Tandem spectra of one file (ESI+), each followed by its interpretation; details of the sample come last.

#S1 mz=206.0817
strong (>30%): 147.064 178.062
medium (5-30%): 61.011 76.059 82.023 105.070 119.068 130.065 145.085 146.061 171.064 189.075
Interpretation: The ion is C11H12NO3+. Much of the strong signal is not assigned to this ion. Collision energy 50.

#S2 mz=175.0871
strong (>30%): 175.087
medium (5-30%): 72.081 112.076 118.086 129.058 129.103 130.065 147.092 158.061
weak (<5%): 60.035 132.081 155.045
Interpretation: The ion is C10H11N2O+. This scan alone may not settle the call. Collision energy 30.

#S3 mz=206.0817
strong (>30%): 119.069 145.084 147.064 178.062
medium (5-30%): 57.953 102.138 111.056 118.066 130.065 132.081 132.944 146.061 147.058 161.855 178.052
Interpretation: The ion is C11H12NO3+. Much of the strong signal is not assigned to this ion. Collision energy 50.

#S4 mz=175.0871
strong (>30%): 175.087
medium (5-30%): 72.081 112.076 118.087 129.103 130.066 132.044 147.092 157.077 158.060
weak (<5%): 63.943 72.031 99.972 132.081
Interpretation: Tentative composition C10H11N2O+. Collision energy 30.

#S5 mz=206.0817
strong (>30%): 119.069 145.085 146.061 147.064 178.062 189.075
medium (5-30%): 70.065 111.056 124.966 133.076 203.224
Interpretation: The ion is C11H12NO3+. Much of the strong signal is not assigned to this ion. Collision energy 50.

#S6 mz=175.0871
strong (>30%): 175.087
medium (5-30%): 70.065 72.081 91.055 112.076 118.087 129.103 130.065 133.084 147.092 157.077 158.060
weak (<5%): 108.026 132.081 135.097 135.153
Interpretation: Tentative composition C10H11N2O+. Collision energy 30.

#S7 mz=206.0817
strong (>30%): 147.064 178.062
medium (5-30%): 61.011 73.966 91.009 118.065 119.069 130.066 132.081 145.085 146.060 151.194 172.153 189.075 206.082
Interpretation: The ion is C11H12NO3+. Much of the strong signal is not assigned to this ion. Collision energy 50.

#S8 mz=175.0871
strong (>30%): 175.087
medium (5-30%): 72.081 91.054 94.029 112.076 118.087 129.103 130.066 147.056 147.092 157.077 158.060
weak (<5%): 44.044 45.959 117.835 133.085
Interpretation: Tentative composition C10H11N2O+. Collision energy 30.

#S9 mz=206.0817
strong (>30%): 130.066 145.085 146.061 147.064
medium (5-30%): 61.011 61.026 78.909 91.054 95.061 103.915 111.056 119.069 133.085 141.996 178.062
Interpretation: Tentative composition C11H12NO3+. This scan alone may not settle the call. Much of the strong signal is not assigned to this ion. Collision energy 50.

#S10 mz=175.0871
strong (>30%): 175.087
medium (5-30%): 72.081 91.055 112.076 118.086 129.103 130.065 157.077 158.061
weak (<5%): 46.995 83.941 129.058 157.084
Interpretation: The ion is C10H11N2O+. Collision energy 30.

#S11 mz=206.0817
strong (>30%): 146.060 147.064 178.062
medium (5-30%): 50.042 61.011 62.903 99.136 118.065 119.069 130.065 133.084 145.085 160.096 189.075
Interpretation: The ion is C11H12NO3+. Much of the strong signal is not assigned to this ion. Collision energy 50.

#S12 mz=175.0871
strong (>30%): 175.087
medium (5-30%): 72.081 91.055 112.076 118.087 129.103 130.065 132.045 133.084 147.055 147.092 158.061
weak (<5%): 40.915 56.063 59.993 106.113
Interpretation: Tentative composition C10H11N2O+. Collision energy 30.

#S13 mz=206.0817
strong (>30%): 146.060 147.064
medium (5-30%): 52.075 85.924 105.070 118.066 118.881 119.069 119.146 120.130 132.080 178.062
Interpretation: The ion is C11H12NO3+. Collision energy 50.

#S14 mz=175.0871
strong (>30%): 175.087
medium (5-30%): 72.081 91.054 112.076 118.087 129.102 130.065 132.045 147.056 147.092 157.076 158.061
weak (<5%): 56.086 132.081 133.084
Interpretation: Tentative composition C10H11N2O+. (p = 0.59). Collision energy 30.
Assigned peaks: 175.087: C10H11N2O+ precursor; 158.061: C10H8NO+ (loss of NH3); 157.076: C10H9N2+ (loss of H2O); 147.092: C9H11N2+ (loss of CO); 147.056: C8H7N2O+ (loss of C2H4); 132.081: C9H10N+ (loss of HNCO); 132.045: C8H6NO+ (loss of C2H5N); 130.065: C9H8N+ (loss of CH3NO); 91.054: C7H7+ (loss of C3H4N2O)

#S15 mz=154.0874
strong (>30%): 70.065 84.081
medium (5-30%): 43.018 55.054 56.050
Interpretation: C8H12NO2+; most likely C8H11NO2 as [M+H]+. No structure assigned. (p = 0.76). Collision energy 80.
Assigned peaks: 84.081: C5H10N+ (loss of C3H2O2); 70.065: C4H8N+ (loss of C4H4O2); 56.050: C3H6N+ (loss of C5H6O2); 55.054: C4H7+ (loss of C4H5NO2); 43.018: C2H3O+ (loss of C6H9NO)

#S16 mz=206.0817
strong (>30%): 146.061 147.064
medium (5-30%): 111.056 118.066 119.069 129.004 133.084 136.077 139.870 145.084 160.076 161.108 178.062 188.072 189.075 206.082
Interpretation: The ion is C11H12NO3+. Collision energy 50.

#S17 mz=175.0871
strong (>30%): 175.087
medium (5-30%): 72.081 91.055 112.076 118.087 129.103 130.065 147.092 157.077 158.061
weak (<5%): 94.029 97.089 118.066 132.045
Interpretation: Tentative composition C10H11N2O+. Collision energy 30.

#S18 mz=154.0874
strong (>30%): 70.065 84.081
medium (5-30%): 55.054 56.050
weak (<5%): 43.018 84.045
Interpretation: The ion is C8H12NO2+. (p = 0.92). Collision energy 80.
Structure candidates for C8H13NO3 [M+H-H2O]+, most likely first: 1-acetylpiperidine-2-carboxylic acid, CC(=O)N1CCCCC1C(=O)O 21%; other 79%
Assigned peaks: 84.081: C5H10N+ (loss of C3H2O2); 84.045: C4H6NO+ (loss of C4H6O); 70.065: C4H8N+ (loss of C4H4O2); 56.050: C3H6N+ (loss of C5H6O2); 55.054: C4H7+ (loss of C4H5NO2); 43.018: C2H3O+ (loss of C6H9NO)

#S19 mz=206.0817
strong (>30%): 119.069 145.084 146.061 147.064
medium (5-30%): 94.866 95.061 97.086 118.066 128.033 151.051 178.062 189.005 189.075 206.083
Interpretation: The ion is C11H12NO3+. Much of the strong signal is not assigned to this ion. Collision energy 50.

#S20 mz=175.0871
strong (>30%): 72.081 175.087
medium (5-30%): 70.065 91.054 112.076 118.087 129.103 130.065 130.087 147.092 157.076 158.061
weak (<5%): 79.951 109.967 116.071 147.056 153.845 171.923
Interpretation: Tentatively indole-3-acetamide, NC(=O)Cc1c[nH]c2ccccc12 (C10H10N2O, [M+H]+). Collision energy 30.

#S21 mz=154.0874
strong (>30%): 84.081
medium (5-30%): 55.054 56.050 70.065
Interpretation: C8H12NO2+; most likely C8H11NO2 as [M+H]+. No structure assigned. (p = 0.77). Collision energy 80.
Assigned peaks: 84.081: C5H10N+ (loss of C3H2O2); 70.065: C4H8N+ (loss of C4H4O2); 56.050: C3H6N+ (loss of C5H6O2); 55.054: C4H7+ (loss of C4H5NO2)

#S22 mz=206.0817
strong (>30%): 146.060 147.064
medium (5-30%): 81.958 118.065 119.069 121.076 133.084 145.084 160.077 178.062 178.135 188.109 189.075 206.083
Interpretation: The ion is C11H12NO3+. Much of the strong signal is not assigned to this ion. Collision energy 50.

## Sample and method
Organism: Bacteroides uniformis
Instrument: Thermo Orbitrap Exploris 480
Medium: tryptic soy broth
Strain: strain A9
Material: culture supernatant
Sample: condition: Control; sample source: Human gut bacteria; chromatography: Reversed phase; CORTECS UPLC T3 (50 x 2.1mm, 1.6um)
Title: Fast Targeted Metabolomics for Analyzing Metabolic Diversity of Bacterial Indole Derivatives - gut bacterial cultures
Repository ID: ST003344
